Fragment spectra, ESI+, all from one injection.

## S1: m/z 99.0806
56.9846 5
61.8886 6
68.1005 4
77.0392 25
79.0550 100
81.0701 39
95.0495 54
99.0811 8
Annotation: Ion C6H11O+, likely [M+H]+ of C6H10O; structure open. Observed at 813 s.

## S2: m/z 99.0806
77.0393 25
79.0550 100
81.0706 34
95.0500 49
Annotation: Ion C6H11O+, likely [M+H]+ of C6H10O; structure open. Observed at 837 s.

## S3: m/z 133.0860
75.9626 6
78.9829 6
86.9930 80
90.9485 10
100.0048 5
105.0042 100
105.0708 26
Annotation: Ion formula probably C6H13O3+. Much of the strong signal is not assigned to this ion. Observed at 829 s.

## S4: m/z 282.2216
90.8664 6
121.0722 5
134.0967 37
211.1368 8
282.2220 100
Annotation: Ion C20H28N+, likely [M+H]+ of C20H27N; structure open. Observed at 832 s.
Annotated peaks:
- 134.0967 C9H12N+
- 211.1368 C15H17N+•
- 282.2220 C20H28N+ (precursor)

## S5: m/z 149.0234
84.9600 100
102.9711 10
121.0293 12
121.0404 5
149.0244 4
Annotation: The ion is C8H5O3+. May be an in-source fragment. Much of the strong signal is not assigned to this ion. Observed at 834 s.

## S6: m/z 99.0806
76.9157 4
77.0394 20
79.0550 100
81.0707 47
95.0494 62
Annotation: Ion C6H11O+, likely [M+H]+ of C6H10O; structure open. Observed at 817 s.

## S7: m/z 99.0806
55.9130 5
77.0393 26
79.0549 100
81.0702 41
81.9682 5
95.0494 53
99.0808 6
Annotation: Ion C6H11O+, likely [M+H]+ of C6H10O; structure open. Observed at 802 s.

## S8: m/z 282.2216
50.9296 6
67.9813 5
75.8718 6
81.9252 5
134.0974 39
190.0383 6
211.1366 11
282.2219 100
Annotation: Ion C20H28N+, likely [M+H]+ of C20H27N; structure open. Observed at 806 s.
Annotated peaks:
- 134.0974 C9H12N+
- 211.1366 C15H17N+•
- 282.2219 C20H28N+ (precursor)

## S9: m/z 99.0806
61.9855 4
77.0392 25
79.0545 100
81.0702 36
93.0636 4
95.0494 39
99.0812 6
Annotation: Ion C6H11O+, likely [M+H]+ of C6H10O; structure open. Observed at 825 s.

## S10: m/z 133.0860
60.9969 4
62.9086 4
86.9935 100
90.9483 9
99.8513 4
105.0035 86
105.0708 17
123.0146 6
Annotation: Ion formula probably C6H13O3+. Much of the strong signal is not assigned to this ion. Observed at 806 s.

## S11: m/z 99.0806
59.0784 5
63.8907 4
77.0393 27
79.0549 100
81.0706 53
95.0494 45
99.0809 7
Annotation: Ion C6H11O+, likely [M+H]+ of C6H10O; structure open. Observed at 809 s.

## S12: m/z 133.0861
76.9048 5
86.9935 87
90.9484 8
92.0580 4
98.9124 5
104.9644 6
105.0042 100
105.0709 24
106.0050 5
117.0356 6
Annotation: Ion formula probably C6H13O3+. Much of the strong signal is not assigned to this ion. Observed at 813 s.

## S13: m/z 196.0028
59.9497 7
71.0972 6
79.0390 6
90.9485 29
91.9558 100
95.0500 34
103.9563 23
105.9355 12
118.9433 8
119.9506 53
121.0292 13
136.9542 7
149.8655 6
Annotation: Reads as inorganic or metal-containing ion. Observed at 815 s.

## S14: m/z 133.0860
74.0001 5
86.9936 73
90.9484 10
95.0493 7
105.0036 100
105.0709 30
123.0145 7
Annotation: Ion formula probably C6H13O3+. Much of the strong signal is not assigned to this ion. Observed at 825 s.

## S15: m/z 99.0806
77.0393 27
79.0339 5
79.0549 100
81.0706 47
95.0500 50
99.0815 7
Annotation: Ion C6H11O+, likely [M+H]+ of C6H10O; structure open. Observed at 829 s.

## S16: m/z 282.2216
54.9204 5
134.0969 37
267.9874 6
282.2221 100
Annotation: Ion C20H28N+, likely [M+H]+ of C20H27N; structure open. Observed at 817 s.
Annotated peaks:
- 134.0969 C9H12N+
- 282.2221 C20H28N+ (precursor)

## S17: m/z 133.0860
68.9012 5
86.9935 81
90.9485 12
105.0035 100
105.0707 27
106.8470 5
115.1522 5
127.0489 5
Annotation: Ion formula probably C6H13O3+. Much of the strong signal is not assigned to this ion. Observed at 821 s.

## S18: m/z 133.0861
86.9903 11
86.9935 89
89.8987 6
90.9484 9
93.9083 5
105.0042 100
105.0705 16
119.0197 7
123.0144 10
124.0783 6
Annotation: The ion is C6H13O3+. This scan alone may not settle the call. Much of the strong signal is not assigned to this ion. Observed at 810 s.

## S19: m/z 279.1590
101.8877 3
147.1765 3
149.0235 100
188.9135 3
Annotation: Ion C16H23O4+, likely [M+H]+ of C16H22O4; structure open. Class: Benzene and substituted derivatives. Observed at 832 s.
Annotated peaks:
- 149.0235 C8H5O3+
Candidates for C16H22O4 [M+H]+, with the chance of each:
- Diisobutyl phthalate, CC(C)COC(=O)c1ccccc1C(=O)OCC(C)C (30%)
- Dibutyl phthalate, CCCCOC(=O)c1ccccc1C(=O)OCCCC (8%)
- Octyl hydrogen phthalate, CCCCCCCCOC(=O)c1ccccc1C(=O)O (6%)
- something else (56%)

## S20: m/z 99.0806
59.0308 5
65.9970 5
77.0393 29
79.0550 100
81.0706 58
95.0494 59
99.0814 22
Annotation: Ion C6H11O+, likely [M+H]+ of C6H10O; structure open. Observed at 821 s.

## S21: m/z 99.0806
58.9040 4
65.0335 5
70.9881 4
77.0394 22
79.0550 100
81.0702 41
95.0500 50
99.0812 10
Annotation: Ion C6H11O+, likely [M+H]+ of C6H10O; structure open. Observed at 833 s.

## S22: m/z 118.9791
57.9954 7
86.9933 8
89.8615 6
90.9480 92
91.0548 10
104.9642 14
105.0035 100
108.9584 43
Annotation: Reads as inorganic or metal-containing ion. Observed at 808 s.

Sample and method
MS platform: Thermo Fusion
Run type: standard
Material: metabolite standards
Project: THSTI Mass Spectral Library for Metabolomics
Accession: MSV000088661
